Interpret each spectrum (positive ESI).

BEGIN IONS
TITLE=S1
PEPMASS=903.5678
460.2219 8 C27H30N3O4+
492.2488 16 C28H34N3O5+
515.2469 12 C35H33NO3+•
516.2459 4
519.2416 18 C34H33NO4+•
520.2449 41 C29H34N3O6+
521.2451 12 C33H33N2O4+
533.2587 5
534.2534 5
547.2691 7
548.2825 6
549.2748 8 C35H37N2O4+
575.2648 42 C35H35N4O4+
576.2661 18
577.2773 6
578.2668 4
591.2700 7
593.2975 7 C32H41N4O7+
606.2830 43 C36H38N4O5+•
607.2842 14
661.3004 76 C39H41N4O6+
662.3024 22
663.3092 10
885.5511 14 C55H73N4O6+ loss of H2O
886.5683 11
887.5641 6
901.5582 5
903.5650 100
END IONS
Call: Tentative composition C55H75N4O7+. A better scan would help confirm this. Estimated probability 0.64. tR 535 s.

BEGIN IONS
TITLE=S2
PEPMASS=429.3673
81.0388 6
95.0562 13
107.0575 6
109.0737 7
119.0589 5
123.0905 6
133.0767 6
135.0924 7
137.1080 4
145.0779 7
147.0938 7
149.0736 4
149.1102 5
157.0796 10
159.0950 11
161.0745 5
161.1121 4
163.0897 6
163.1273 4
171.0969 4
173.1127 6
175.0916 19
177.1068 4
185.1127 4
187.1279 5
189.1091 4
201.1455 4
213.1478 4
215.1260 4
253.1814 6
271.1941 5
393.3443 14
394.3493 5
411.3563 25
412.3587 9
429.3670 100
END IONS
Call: Mass differences fit H2O to 411.3563, 2 H2O to 393.3443. No formula scored well. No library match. tR 416 s.

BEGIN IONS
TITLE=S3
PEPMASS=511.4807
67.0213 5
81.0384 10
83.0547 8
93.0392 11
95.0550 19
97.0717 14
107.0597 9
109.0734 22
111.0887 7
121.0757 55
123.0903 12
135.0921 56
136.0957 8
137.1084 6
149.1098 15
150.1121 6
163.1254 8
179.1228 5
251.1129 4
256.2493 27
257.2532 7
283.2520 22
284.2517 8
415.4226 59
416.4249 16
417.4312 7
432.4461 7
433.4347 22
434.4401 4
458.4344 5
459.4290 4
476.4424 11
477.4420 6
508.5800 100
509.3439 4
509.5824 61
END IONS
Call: Mass differences fit H2O + NH3 to 476.4424. Fragments with one fitting formula: 135.0921 C8H11N2+, 121.0757 C7H9N2+. No formula scored well. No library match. tR 449 s.

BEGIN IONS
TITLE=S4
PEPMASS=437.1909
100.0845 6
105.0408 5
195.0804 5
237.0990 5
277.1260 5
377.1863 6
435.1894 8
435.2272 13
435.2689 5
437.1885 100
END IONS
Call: Tentative composition C25H29N2O3S+. A better scan would help confirm this. tR 543 s.

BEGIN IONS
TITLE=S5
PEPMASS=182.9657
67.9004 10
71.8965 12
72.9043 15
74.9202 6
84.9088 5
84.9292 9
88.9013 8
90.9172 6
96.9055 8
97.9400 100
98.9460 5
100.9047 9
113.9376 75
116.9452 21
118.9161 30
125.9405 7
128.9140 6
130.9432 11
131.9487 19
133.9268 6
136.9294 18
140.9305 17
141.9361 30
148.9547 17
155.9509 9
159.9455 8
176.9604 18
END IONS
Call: Likely inorganic or metal-containing ion. Estimated probability 0.80. tR 589 s.

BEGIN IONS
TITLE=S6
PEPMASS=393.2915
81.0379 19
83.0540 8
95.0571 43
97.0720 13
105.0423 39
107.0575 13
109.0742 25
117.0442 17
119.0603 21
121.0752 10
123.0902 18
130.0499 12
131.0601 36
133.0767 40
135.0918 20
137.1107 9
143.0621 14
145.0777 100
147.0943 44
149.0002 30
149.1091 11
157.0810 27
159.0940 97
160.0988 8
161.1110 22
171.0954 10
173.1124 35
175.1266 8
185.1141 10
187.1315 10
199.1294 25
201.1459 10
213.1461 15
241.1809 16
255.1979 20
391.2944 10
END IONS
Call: Fragments with one fitting formula: 135.0918 C8H11N2+, 131.0601 C8H7N2+, 130.0499 C5H8NO3+, 119.0603 C7H7N2+. No formula scored well. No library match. tR 408 s.

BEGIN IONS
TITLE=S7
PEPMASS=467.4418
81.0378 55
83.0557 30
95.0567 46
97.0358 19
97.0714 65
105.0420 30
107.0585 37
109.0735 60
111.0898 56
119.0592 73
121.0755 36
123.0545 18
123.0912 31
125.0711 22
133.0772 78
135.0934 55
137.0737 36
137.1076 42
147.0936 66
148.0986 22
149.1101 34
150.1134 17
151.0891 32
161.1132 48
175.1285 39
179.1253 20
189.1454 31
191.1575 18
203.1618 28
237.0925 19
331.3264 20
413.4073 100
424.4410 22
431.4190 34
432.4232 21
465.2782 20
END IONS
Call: Mass differences fit 2 H2O to 431.4190. Fragments with one fitting formula: 137.1076 C8H13N2+, 125.0711 C6H9N2O+, 123.0912 C7H11N2+. No formula scored well. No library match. tR 457 s.

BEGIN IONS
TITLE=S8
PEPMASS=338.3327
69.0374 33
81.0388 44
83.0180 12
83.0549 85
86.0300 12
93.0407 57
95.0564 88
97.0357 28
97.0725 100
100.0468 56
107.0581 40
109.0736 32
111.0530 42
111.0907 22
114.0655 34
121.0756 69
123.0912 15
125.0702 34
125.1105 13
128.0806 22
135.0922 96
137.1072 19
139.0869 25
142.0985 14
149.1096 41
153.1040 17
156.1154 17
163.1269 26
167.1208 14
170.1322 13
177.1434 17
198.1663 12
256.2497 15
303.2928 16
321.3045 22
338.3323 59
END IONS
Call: Mass differences fit NH3 to 321.3045. Fragments with one fitting formula: 137.1072 C8H13N2+, 123.0912 C7H11N2+, 121.0756 C7H9N2+. No formula scored well. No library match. tR 409 s.

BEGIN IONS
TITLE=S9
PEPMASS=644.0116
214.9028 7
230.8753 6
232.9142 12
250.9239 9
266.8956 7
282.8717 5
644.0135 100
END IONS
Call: Likely inorganic or metal-containing ion. Estimated probability 0.65. tR 574 s.

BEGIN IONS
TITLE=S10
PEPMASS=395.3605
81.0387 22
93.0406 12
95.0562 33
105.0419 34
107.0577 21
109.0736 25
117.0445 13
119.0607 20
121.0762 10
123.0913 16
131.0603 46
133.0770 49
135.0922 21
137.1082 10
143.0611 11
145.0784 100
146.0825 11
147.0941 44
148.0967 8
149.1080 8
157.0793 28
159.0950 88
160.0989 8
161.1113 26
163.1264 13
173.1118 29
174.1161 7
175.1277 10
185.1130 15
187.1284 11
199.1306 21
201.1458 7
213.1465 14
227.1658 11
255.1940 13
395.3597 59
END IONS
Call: Fragments with one fitting formula: 131.0603 C8H7N2+, 123.0913 C7H11N2+, 121.0762 C7H9N2+, 119.0607 C7H7N2+, 117.0445 C7H5N2+. No formula scored well. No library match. tR 410 s.

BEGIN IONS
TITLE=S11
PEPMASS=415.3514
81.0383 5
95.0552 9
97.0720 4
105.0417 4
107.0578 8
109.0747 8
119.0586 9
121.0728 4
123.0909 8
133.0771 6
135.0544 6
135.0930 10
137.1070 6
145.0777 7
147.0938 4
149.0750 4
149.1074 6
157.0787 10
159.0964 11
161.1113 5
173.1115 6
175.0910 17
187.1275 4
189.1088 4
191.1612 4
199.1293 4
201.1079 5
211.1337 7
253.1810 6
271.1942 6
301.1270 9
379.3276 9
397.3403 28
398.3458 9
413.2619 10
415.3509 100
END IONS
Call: Mass differences fit H2O to 397.3403. Fragments with one fitting formula: 149.1074 C9H13N2+, 137.1070 C8H13N2+. No formula scored well. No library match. tR 406 s.

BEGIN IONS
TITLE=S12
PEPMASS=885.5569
437.1879 2 C31H23N3+•
438.2014 1 C24H28N3O5+
459.2091 1
515.2414 1
516.2428 1
520.2545 1
533.2541 1 C33H33N4O3+
547.2311 2
547.2603 3 C35H35N2O4+
548.2731 1
575.2642 11 C35H35N4O4+
576.2632 4 C36H36N2O5+•
578.2805 1
592.2704 1 C37H38NO6+
593.2766 2 C35H37N4O5+
594.2765 1 C41H38O4+•
606.2520 1
607.2493 1
608.2620 1 C35H36N4O6+•
609.2701 2 C35H37N4O6+
722.6308 3
723.6384 1
810.5551 1 C54H72N3O3+ loss of CHNO3
825.5420 3 C54H71N3O4+•
826.5426 2
827.5507 4
828.5554 2
869.5435 1
869.5817 1
870.5814 1
881.5899 1
882.5960 1
883.5750 1
883.6282 2
885.5565 100 precursor
END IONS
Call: Tentative composition C55H73N4O6+. The call may need more than this one scan. Estimated probability 0.53. tR 439 s.
Ranked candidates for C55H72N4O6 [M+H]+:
Pheophytin-b, C=Cc1c(C)c2cc3nc(c4c5[nH]c(cc6nc(cc1[nH]2)C(C=O)=C6CC)c(C)c5C(=O)C4C(=O)OC)C(CCC(=O)OCC=C(C)CCCC(C)CCCC(C)CCCC(C)C)C3C 8%
C=CC1=C(C)C2=NC1=CC1=NC(=CC3=NC4=C(C5=NC(=C2)C(C)C5CCC(=O)OCC=C(C)CCCC(C)CCCC(C)CCCC(C)C)C(O)(C(=O)OC)C(=O)C4=C3C)C(CC)=C1C 4%
CCC1=C(C)c2cc3[nH]c(cc4nc(c5c6[nH]c(cc1n2)c(C)c6C(O)=C5C(=O)OC)C(CCC(=O)OCC=C(C)CCCC(C)CCCC(C)CCCC(C)C)=C4C)c(C)c3C(C)=O 3%
other 85%

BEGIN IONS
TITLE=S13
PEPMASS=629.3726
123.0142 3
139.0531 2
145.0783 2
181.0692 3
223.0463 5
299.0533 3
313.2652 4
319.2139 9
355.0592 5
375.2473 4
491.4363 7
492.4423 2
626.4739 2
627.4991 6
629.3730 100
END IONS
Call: Tentative composition C38H55NaO4P+. Another ion of the same compound would help confirm this. tR 467 s.

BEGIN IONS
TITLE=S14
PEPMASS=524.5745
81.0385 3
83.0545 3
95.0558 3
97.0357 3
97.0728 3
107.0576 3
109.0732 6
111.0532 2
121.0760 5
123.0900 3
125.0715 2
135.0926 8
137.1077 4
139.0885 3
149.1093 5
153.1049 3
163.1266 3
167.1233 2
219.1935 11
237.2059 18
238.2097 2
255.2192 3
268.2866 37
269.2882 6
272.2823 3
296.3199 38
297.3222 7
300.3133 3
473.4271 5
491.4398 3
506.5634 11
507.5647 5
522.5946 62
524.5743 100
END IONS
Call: Mass differences fit H2O to 506.5634. Fragments with one fitting formula: 137.1077 C8H13N2+, 121.0760 C7H9N2+. No formula scored well. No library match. tR 423 s.

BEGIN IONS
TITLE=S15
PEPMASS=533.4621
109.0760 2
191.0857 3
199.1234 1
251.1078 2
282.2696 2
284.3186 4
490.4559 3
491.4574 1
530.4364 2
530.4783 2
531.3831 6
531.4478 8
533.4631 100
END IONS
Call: Mass differences fit HNCO to 490.4559. Fragments with one fitting formula: 109.0760 C6H9N2+. No formula scored well. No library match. tR 448 s.

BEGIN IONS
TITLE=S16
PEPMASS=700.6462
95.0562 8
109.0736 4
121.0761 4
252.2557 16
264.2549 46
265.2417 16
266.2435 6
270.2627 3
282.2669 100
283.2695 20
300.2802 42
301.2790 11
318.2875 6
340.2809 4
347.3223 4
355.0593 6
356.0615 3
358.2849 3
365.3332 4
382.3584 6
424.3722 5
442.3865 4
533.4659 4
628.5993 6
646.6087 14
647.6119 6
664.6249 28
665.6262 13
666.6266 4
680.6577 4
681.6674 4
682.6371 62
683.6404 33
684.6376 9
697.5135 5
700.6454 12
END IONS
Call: Tentative composition C42H86NO6+. A better scan would help confirm this. tR 444 s.

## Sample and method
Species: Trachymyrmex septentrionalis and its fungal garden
MS platform: impact HD
This injection: material: fungus garden; extract: dichloromethane:methanol 2:1; chamber: top; latitude and longitude as deposited: 39.78 N, 74.63 W
Title: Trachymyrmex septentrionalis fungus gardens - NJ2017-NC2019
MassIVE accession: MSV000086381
